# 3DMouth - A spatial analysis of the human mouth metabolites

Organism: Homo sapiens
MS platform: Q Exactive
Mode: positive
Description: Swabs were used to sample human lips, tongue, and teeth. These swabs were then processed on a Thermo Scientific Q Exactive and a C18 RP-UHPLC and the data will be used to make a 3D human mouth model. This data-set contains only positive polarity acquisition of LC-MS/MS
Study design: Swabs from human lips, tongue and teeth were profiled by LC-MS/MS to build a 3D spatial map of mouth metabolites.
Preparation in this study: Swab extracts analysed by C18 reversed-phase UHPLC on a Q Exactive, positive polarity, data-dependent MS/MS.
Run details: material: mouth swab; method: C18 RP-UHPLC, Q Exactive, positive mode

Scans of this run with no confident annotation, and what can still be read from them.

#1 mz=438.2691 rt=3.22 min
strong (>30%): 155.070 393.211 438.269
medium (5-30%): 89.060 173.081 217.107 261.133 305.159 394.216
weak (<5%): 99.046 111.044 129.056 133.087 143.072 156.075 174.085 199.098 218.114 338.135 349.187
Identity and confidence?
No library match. Tentative formulas, best first: C20H40NO9+, score 0.12. Neutral losses: C2H7N to 393.211. Small ions: 129.056 C6H9O3+, 89.060 C4H9O2+. Often a marker: 89.060 (polyethylene glycol unit); isomers are possible.

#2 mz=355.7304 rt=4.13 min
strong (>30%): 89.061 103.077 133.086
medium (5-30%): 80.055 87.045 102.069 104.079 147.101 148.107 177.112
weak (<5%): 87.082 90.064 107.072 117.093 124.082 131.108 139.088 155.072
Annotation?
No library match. No confident formula. Small ions: 89.061 C4H9O2+, 87.045 C4H7O2+. Often a marker: 89.061 (polyethylene glycol unit); isomers are possible.

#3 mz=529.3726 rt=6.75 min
strong (>30%): 89.060 121.065 [C8H9O+] 133.086
medium (5-30%): 85.102 [C6H13+] 87.045 [C4H7O2+] 103.076 [C5H11O2+] 147.080 [C10H11O+] 149.096 [C10H13O+] 165.091 [C10H13O2+] 177.112 209.117 [C12H17O3+] 247.205 [C17H27O+] 248.209 291.231 [C19H31O2+] 292.235 403.232 [C20H35O8+]
weak (<5%): 90.063 93.070 [C7H9+] 122.068 134.089 135.080 163.112 166.094 285.009 335.257 359.205
Which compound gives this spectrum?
Likely formula C29H52O8 ([M+H]+, ion C29H53O8+). (p = 0.99).
Ranked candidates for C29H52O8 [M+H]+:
CCCCCCCCCc1ccc(OCCOCCOCCOCCOCCOCCOCCO)cc1: 22%
CCCCCCC(C)(C)c1ccc(OCCOCCOCCOCCOCCOCCOCCO)cc1: 15%
other: 63%

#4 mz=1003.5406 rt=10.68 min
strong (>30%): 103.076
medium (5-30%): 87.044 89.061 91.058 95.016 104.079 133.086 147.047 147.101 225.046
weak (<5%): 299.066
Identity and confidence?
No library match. No confident formula. Small ions: 89.061 C4H9O2+, 87.044 C4H7O2+.

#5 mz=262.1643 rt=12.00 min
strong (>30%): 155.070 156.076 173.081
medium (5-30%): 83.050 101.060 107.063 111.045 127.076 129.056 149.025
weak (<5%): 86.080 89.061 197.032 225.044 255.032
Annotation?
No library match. No confident formula. Small ions: 129.056 C6H9O3+, 127.076 C7H11O2+, 83.050 C5H7O+.
